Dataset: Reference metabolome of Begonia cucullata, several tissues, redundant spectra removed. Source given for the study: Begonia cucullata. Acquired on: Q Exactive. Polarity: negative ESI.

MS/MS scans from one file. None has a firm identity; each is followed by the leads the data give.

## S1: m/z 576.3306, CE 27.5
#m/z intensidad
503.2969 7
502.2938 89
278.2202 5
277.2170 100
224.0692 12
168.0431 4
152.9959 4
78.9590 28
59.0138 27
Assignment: Ion C28H51NO9P-, likely [M+CH3COO]- of C26H48NO7P; structure open. Class: Glycerophospholipids.
Annotated peaks: 502.2938 C25H45NO7P- loss of C3H6O2; 277.2170 C18H29O2-; 224.0692 C7H15NO5P-; 168.0431 C4H11NO4P-; 152.9959 C3H6O5P-; 78.9590 O3P-; 59.0138 C2H3O2-

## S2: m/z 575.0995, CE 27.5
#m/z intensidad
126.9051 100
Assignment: Likely inorganic or metal-containing ion.

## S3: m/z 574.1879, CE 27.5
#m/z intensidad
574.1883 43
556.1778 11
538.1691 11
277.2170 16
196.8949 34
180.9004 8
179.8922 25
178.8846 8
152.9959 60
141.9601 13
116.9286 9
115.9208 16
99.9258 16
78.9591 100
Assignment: Mass differences fit H2O to 556.1778, 2 H2O to 538.1691.

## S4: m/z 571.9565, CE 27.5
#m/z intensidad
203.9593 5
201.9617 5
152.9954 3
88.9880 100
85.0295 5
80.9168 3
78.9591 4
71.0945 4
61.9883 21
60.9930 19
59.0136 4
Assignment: Likely inorganic or metal-containing ion.

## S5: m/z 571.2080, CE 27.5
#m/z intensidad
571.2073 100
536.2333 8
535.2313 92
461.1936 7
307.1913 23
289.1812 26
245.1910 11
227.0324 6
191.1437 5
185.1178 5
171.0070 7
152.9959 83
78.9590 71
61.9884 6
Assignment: Mass differences fit HCl to 535.2313.

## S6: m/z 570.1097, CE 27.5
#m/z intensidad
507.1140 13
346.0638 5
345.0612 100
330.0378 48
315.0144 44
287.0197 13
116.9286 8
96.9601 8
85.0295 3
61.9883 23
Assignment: Unknown.

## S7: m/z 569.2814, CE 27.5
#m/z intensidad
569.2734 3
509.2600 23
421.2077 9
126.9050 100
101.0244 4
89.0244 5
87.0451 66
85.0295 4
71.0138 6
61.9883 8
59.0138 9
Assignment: Best ion formula, uncertain: C25H45O14-. Some main peaks are unassigned, so the spectrum may be mixed.

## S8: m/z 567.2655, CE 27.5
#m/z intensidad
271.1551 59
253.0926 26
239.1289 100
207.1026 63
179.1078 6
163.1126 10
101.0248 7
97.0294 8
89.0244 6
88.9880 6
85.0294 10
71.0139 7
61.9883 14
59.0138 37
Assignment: Best ion formula, uncertain: C25H43O14-.
Annotated peaks: 271.1551 C14H23O5-; 253.0926 C9H17O8-; 239.1289 C13H19O4-; 207.1026 C12H15O3-; 179.1078 C11H15O2-; 163.1126 C11H15O-; 101.0248 C4H5O3-; 97.0294 C5H5O2-; 89.0244 C3H5O3-; 88.9880 C2HO4-; 85.0294 C4H5O2-; 71.0139 C3H3O2-; 59.0138 C2H3O2-
